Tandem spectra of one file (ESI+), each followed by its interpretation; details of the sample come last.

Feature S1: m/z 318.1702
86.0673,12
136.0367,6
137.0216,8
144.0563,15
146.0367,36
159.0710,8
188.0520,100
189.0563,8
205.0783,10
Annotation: Ion formula probably C18H24NO4+. This scan alone may not settle the call. Some main peaks are unassigned, so the spectrum may be mixed. Retention time: 2.9 min.

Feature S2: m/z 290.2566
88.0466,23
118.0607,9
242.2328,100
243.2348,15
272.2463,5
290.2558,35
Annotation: No formula scored well. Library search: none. Retention time: 4.3 min.

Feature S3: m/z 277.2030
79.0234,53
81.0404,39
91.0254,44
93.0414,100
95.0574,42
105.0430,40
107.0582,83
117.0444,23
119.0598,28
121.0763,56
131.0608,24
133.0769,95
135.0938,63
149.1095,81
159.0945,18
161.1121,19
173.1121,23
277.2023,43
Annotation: Small ions: 131.0608 C8H7N2+, 121.0763 C7H9N2+, 119.0598 C7H7N2+, 117.0444 C7H5N2+. No formula scored well. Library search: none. Retention time: 4.7 min.

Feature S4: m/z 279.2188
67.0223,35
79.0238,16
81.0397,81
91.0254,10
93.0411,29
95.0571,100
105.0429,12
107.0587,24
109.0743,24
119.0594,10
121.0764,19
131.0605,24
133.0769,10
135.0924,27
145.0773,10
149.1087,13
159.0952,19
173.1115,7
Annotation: Small ions: 121.0764 C7H9N2+. No formula scored well. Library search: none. Retention time: 5.0 min.

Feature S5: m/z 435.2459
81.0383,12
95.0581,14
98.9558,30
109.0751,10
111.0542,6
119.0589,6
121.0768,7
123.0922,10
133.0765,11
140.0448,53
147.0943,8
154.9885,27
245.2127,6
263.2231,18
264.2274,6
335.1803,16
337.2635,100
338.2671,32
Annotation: Small ions: 140.0448 C5H6N3O2+, 133.0765 C8H9N2+, 123.0922 C7H11N2+. No formula scored well. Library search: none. Retention time: 5.0 min.

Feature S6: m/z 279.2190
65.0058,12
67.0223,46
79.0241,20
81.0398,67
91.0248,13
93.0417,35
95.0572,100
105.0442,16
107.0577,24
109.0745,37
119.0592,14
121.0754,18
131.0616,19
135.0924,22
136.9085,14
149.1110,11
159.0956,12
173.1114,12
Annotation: Small ions: 121.0754 C7H9N2+, 105.0442 C6H5N2+. No formula scored well. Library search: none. Retention time: 5.1 min.

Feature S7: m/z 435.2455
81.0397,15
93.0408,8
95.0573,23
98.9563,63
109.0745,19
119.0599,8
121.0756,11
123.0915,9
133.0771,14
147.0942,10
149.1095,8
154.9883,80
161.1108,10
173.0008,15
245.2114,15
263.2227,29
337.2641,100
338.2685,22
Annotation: Small ions: 123.0915 C7H11N2+, 121.0756 C7H9N2+, 119.0599 C7H7N2+. No formula scored well. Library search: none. Retention time: 5.1 min.

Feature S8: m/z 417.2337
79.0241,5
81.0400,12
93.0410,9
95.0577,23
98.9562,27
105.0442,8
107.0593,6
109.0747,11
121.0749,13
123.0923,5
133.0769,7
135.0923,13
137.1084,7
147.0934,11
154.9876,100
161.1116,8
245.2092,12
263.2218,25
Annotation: Small ions: 123.0923 C7H11N2+, 105.0442 C6H5N2+. No formula scored well. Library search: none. Retention time: 5.1 min.

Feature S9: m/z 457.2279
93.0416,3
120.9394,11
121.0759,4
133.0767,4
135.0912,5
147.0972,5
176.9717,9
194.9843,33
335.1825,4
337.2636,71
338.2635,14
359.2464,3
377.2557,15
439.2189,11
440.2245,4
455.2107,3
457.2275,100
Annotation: Small ions: 135.0912 C8H11N2+, 121.0759 C7H9N2+. No formula scored well. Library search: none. Retention time: 5.1 min.

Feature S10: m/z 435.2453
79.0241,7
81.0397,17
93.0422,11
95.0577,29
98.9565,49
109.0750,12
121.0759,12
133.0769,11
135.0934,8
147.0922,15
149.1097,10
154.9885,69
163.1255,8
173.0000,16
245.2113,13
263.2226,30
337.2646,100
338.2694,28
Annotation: Small ions: 121.0759 C7H9N2+. No formula scored well. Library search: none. Retention time: 5.2 min.

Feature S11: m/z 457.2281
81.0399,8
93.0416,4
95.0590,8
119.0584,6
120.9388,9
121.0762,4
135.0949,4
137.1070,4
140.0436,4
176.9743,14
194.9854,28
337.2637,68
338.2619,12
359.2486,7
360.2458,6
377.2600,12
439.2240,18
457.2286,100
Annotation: Losses from the precursor: HPO3 to 377.2600, H3PO4 to 359.2486. Small ions: 137.1070 C8H13N2+, 121.0762 C7H9N2+. No formula scored well. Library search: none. Retention time: 5.2 min.

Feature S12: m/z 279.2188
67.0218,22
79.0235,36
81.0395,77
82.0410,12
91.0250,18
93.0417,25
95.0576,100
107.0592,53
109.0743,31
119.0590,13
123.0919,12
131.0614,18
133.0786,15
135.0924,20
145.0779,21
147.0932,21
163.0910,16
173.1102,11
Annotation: Small ions: 123.0919 C7H11N2+. No formula scored well. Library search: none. Retention time: 5.6 min.

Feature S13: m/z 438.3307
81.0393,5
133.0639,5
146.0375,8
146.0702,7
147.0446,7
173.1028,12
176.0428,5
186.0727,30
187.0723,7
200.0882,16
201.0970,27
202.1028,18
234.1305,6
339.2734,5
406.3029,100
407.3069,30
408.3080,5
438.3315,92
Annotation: Losses from the precursor: CH4O to 406.3029. Small ions: 173.1028 C6H13N4O2+. No formula scored well. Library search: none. Retention time: 6.2 min.

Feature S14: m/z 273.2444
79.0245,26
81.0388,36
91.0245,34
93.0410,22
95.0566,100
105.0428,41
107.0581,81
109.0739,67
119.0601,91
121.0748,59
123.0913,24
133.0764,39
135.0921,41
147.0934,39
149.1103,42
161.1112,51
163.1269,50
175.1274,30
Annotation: No formula scored well. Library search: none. Retention time: 6.3 min.

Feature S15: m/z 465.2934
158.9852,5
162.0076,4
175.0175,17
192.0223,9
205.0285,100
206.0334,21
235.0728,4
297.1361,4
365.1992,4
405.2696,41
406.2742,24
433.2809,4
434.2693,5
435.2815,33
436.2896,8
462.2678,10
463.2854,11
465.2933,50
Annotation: Losses from the precursor: CH2O to 435.2815, C2H4O2 to 405.2696. No formula scored well. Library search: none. Retention time: 6.3 min.

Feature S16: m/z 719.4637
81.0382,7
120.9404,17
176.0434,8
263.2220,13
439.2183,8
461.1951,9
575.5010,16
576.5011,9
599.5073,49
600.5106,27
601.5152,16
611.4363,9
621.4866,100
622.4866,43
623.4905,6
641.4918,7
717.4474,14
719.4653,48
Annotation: Ion formula probably C39H69NaO8P+. Retention time: 6.5 min.

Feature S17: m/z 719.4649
95.0551,7
120.9420,9
133.0783,5
161.1126,7
163.1222,5
263.2276,6
337.2629,6
457.2247,6
575.5043,20 C37H67O4+
576.5352,5
599.5035,46 C37H68NaO4+
600.5039,25
601.5186,8
621.4843,100 C39H66NaO4+ loss of H3PO4
622.4856,32
623.4982,15 C39H68NaO4+ loss of HO4P
717.4442,15
719.4639,41 C39H69NaO8P+ precursor
Annotation: Ion formula probably C39H69NaO8P+. Estimated probability 0.51. Retention time: 6.5 min.

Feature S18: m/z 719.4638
81.0417,11
109.0757,7
120.9405,16
263.2221,14 C14H31O4+
437.1902,7
457.2243,7
460.3538,7
575.5062,13 C37H67O4+
577.5125,7
599.5021,61 C37H68NaO4+
600.5065,22
601.5182,11
621.4841,100 C39H66NaO4+ loss of H3PO4
622.4891,32
623.4955,12
717.4500,12
717.5352,6
719.4633,40 C39H69NaO8P+ precursor
Annotation: Ion formula probably C39H69NaO8P+. Estimated probability 0.51. Retention time: 6.5 min.

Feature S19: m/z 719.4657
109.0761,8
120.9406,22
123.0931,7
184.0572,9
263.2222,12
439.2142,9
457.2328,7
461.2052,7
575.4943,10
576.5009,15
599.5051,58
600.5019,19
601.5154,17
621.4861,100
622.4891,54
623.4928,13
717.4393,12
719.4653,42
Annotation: Ion formula probably C39H69NaO8P+. Retention time: 6.6 min.

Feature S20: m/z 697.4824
95.0576,7
109.0739,8
123.0911,13
135.0935,7
154.9861,7
245.2119,11 C14H29O3+
263.2243,12
264.2250,6
337.2648,17
561.4999,6
575.4999,7
576.5032,8
597.4866,13 C39H65O4+ loss of H5O4P
598.4945,7
599.5020,100 C39H67O4+ loss of H3PO4
600.5057,51
601.5031,8
695.4579,12
Annotation: Likely the lipid PA 36:4 (C39H69O8P, [M+H]+). Estimated probability 0.87. Retention time: 6.6 min.

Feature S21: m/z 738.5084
120.9407,49
163.9868,86
461.2005,29
474.3705,27
575.5012,47
576.5062,24
597.4831,100 C37H66NaO4+
598.4910,63 C33H70NNaO4P+
599.5012,42 C37H68NaO4+
601.5154,96 C37H70NaO4+
602.5257,22 C35H73NO4P+
619.4704,61
620.4743,40
695.4619,50 C37H69NaO8P+ loss of C2H5N
696.4763,18
717.4478,36
736.6110,45
738.5042,60 C39H74NNaO8P+ precursor
Annotation: Likely the lipid PE 34:2 (C39H74NO8P, [M+Na]+). Another ion of the same compound would help confirm this. Estimated probability 0.72. Retention time: 7.0 min.

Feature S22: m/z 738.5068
95.0577,11
120.9406,20
163.9872,69
265.2361,10
337.2628,12
461.1985,14
575.5008,37
576.5055,20
597.4835,55 C37H66NaO4+
598.4875,22
599.4995,17 C37H68NaO4+
601.5168,100 C37H70NaO4+
602.5212,37
619.4699,17
620.4694,12
695.4606,25 C37H69NaO8P+ loss of C2H5N
736.6092,31
738.5068,43 C39H74NNaO8P+ precursor
Annotation: Likely the lipid PE 34:2 (C39H74NO8P, [M+Na]+). Another ion of the same compound would help confirm this. Estimated probability 0.70. Retention time: 7.1 min.

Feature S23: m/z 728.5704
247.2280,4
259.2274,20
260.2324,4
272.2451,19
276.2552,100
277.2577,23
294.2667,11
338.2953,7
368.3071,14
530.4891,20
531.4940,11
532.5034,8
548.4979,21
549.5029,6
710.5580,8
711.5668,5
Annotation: Ion formula probably C41H78NO9+. This scan alone may not settle the call. Retention time: 7.1 min.

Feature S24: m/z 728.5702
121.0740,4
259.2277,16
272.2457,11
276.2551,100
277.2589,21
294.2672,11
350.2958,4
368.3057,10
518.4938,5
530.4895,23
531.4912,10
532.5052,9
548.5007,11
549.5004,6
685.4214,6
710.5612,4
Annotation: Ion formula probably C41H78NO9+. This scan alone may not settle the call. Retention time: 7.1 min.

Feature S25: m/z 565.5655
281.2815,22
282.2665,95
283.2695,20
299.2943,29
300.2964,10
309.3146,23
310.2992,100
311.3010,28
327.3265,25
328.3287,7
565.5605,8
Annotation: Ranked ion formulas (unconfirmed): C36H73N2O2+ (score 0.10, explains 56%). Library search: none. Retention time: 7.3 min.

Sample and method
Organism or sample type: Suillus ponderosus
Acquired on: impact HD
Material: mushroom fruiting body tissue
Setting: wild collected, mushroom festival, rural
Extract: methanol
Study: Mount Pisgah Mushrooms 2019 Samples
MassIVE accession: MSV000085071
